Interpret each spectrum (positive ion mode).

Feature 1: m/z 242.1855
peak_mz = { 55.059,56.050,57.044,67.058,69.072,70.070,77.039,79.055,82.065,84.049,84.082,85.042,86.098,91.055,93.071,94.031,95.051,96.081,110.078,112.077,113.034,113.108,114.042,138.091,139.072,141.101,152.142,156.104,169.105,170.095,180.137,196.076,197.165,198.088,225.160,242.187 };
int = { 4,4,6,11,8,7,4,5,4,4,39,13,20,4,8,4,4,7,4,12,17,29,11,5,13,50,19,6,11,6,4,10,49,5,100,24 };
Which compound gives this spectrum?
C12H24N3O2+; most likely C12H23N3O2 as [M+H]+. No structure assigned. Confidence 0.70. Eluted at 132 s.
Chance of each structure for C12H23N3O2 [M+H]+: 3-(4-aminobutyl)-6-(2-methylpropyl)piperazine-2,5-dione, CC(C)CC1NC(=O)C(CCCCN)NC1=O (0.34) | 3-(4-aminobutyl)-6-[(2S)-butan-2-yl]piperazine-2,5-dione, CCC(C)C1NC(=O)C(CCCCN)NC1=O (in silico) (0.12) | other (0.54)
Assigned peaks: 56.050: C3H6N+ (loss of C9H18N2O2) | 57.044: C2H5N2+ (loss of C10H19NO2) | 79.055: C6H7+ (loss of C6H17N3O2) | 82.065: C5H8N+ (loss of C7H16N2O2) | 84.082: C5H10N+ (loss of C7H14N2O2) | 91.055: C7H7+ (loss of C5H17N3O2) | 93.071: C7H9+ (loss of C5H15N3O2) | 96.081: C6H10N+ (loss of C6H14N2O2) | 113.034: C4H5N2O2+ (loss of C8H19N) | 113.108: C6H13N2+ (loss of C6H11NO2) | 138.091: C8H12NO+ (loss of C4H12N2O) | 141.101: C7H13N2O+ (loss of C5H11NO) | 197.165: C11H21N2O+ (loss of CH3NO) | 225.160: C12H21N2O2+ (loss of NH3) | 242.187: C12H24N3O2+ precursor

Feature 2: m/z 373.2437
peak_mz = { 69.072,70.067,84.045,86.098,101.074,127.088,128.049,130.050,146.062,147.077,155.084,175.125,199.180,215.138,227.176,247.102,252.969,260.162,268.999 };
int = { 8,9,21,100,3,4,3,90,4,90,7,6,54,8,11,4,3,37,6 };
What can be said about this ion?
[M+H]+ of C17H32N4O5; a weak lead is Ile-Ile-Gln, CCC(C)C(N)C(=O)NC(C(=O)NC(CCC(N)=O)C(=O)O)C(C)CC or something close to it. Likely class: Polypeptides. Confidence 0.52. Eluted at 130 s.
Chance of each structure for C17H32N4O5 [M+H]+: Leu-Leu-Gln, CC(C)CC(N)C(=O)NC(CC(C)C)C(=O)NC(CCC(N)=O)C(=O)O (0.12) | Ile-Ile-Gln, CCC(C)C(N)C(=O)NC(C(=O)NC(CCC(N)=O)C(=O)O)C(C)CC (0.09) | Leu-Ile-Gln, CCC(C)C(NC(=O)C(N)CC(C)C)C(=O)NC(CCC(N)=O)C(=O)O (0.08) | Ile-Leu-Gln, CCC(C)C(N)C(=O)NC(CC(C)C)C(=O)NC(CCC(N)=O)C(=O)O (0.07) | other (0.64)
Assigned peaks: 84.045: C4H6NO+ | 86.098: C5H12N+ | 130.050: C5H8NO3+ | 147.077: C5H11N2O3+ | 199.180: C11H23N2O+ (loss of C6H10N2O4) | 227.176: C12H23N2O2+ (loss of C5H10N2O3) | 260.162: C11H22N3O4+ (loss of C6H11NO)

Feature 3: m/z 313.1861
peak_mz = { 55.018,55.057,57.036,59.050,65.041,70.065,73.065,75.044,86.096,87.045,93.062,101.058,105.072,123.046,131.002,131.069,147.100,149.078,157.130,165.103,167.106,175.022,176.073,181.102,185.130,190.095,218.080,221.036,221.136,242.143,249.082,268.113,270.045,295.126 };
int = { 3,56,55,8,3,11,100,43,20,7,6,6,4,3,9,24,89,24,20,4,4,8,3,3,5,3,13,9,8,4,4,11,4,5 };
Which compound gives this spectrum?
By mass alone: 87.045 C4H7O2+, 86.096 C5H12N+, 75.044 C3H7O2+, 70.065 C4H8N+, 59.050 C3H7O+. Formula: undetermined. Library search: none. Eluted at 128 s.

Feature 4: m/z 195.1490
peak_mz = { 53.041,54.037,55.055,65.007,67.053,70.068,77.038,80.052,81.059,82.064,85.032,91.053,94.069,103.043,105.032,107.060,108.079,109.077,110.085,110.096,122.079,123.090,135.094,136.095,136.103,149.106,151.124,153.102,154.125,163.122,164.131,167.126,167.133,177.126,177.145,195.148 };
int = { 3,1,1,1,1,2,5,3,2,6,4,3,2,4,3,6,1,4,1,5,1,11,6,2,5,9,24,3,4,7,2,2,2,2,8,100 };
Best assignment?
Ion formula probably C11H19N2O+. This ion alone may not settle the call. Eluted at 129 s.

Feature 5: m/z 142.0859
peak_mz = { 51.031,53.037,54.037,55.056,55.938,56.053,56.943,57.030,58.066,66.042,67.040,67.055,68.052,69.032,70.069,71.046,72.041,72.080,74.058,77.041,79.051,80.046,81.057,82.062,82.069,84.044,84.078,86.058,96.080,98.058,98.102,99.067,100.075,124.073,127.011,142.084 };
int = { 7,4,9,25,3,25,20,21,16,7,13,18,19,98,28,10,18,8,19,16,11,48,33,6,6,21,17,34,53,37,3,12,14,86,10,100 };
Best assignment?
Losses from the precursor: C2H2O to 100.075, CH2O2 to 96.080, C2H5NO2 to 67.055. By mass alone: 84.044 C4H6NO+, 72.080 C4H10N+, 67.055 C5H7+, 58.066 C3H8N+. Formula: undetermined. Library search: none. Eluted at 127 s.

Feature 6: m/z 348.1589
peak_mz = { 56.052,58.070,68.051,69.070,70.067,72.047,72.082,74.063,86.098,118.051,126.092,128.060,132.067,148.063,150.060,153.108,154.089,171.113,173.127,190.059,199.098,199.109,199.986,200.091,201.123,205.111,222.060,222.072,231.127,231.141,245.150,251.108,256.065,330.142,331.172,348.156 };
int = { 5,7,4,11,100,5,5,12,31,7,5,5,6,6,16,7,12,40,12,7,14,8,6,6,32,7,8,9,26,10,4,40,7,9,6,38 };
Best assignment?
Ion formula probably C14H26N3O5S+. Confidence 0.57. Eluted at 132 s.
Chance of each structure for C14H25N3O5S [M+H]+: Pro-Thr-Met, CSCCC(NC(=O)C(NC(=O)C1CCCN1)C(C)O)C(=O)O (0.20) | CSCCC(NC(=O)C(CCO)NC(=O)C1CCCN1)C(=O)O (in silico) (0.05) | Met-Pro-Thr, CSCCC(N)C(=O)N1CCCC1C(=O)NC(C(=O)O)C(C)O (0.04) | Pro-Met-Thr, CSCCC(NC(=O)C1CCCN1)C(=O)NC(C(=O)O)C(C)O (0.04) | other (0.67)
Assigned peaks: 69.070: C5H9+ | 72.082: C4H10N+ | 86.098: C5H12N+ | 126.092: C7H12NO+ | 132.067: C5H10NO3+ | 150.060: C5H12NO2S+ (loss of C9H14N2O3) | 171.113: C8H15N2O2+ (loss of C6H11NO3S) | 199.098: C10H15O4+ (loss of C4H11N3OS) | 199.109: C9H15N2O3+ (loss of C5H11NO2S) | 200.091: C9H14NO4+ (loss of C5H12N2OS) | 201.123: C9H17N2O3+ (loss of C5H9NO2S) | 222.060: C11H12NO2S+ (loss of C3H14N2O3) | 231.141: C12H23O2S+ (loss of C2H3N3O3) | 245.150: C11H21N2O4+ (loss of C3H5NOS) | 251.108: C9H19N2O4S+ (loss of C5H7NO) | 256.065: C11H14NO4S+ (loss of C3H12N2O) | 348.156: C14H26N3O5S+ precursor

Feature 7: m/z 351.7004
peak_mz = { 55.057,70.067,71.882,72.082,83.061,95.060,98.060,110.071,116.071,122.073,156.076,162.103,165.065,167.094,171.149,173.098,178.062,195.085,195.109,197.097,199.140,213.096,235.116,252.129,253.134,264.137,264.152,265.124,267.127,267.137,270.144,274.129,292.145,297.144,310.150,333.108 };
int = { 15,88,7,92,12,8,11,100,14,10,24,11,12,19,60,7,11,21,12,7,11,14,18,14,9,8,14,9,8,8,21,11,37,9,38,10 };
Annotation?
By mass alone: 116.071 C5H10NO2+, 110.071 C5H8N3+, 95.060 C5H7N2+, 83.061 C4H7N2+. Formula: undetermined. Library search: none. Eluted at 129 s.

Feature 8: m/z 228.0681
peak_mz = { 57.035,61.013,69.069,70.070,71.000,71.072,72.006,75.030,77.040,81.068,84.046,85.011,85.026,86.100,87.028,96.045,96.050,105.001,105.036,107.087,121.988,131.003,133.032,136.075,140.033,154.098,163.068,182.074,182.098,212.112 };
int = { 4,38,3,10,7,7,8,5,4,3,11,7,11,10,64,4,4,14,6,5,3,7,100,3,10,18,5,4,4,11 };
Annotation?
Ion formula probably C10H14NO3S+. This spectrum alone may not be enough to confirm it. Eluted at 132 s.

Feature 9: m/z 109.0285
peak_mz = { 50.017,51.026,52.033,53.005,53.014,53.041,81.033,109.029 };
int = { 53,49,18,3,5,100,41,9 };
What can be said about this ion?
C6H5O2+; most likely C6H4O2 as [M+H]+. No structure assigned. Some main peaks are unassigned, so the spectrum may be mixed. Eluted at 130 s.

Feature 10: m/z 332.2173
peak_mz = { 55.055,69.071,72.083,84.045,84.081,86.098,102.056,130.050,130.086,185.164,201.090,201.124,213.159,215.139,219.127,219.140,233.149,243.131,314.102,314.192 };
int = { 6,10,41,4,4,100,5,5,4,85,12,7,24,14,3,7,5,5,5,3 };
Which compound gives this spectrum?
C15H30N3O5+; most likely C15H29N3O5 as [M+H]+. No structure assigned. Eluted at 132 s.

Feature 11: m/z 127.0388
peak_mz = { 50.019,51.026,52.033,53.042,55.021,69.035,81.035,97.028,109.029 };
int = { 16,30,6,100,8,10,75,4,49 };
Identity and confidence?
Composition C6H7O3+; not identified further. This ion alone may not settle the call. Some main peaks are unassigned, so the spectrum may be mixed. Eluted at 130 s.

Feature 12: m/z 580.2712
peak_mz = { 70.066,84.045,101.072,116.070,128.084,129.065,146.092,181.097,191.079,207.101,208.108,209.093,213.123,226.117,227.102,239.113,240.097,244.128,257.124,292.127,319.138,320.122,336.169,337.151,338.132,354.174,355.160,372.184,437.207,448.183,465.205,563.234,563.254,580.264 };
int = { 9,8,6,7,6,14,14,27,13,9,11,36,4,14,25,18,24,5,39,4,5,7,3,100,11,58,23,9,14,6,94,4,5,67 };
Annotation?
By mass alone: 116.070 C5H10NO2+, 101.072 C4H9N2O+, 84.045 C4H6NO+. Formula: undetermined. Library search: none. Eluted at 130 s.

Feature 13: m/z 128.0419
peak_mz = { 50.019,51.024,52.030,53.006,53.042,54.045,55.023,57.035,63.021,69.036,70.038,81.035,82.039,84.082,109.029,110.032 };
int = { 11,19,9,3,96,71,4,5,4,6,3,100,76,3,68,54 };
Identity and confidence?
Composition C6H7O3+; not identified further. The selected precursor is its M+1 isotope peak. Eluted at 131 s.

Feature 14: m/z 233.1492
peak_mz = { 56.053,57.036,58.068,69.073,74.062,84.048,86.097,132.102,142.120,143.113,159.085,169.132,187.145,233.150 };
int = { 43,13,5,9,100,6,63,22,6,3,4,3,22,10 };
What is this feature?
Ion formula probably C10H21N2O4+. May be an in-source fragment. Some main peaks are unassigned, so the spectrum may be mixed. Eluted at 130 s.

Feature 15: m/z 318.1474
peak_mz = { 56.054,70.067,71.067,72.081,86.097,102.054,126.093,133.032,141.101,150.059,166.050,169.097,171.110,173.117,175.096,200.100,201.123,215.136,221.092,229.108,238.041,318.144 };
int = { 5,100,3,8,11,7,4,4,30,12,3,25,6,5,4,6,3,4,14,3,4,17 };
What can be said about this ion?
C13H24N3O4S+; most likely C13H23N3O4S as [M+H]+. No structure assigned. Eluted at 130 s.

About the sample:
Source given for the study: vinegar
Instrument: Agilent 5977B,  TripleTOF5600
Run details: material: commercial vinegar
Study: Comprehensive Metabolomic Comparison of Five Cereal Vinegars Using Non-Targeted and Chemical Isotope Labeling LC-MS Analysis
Keywords: GC-MS, LC-MS
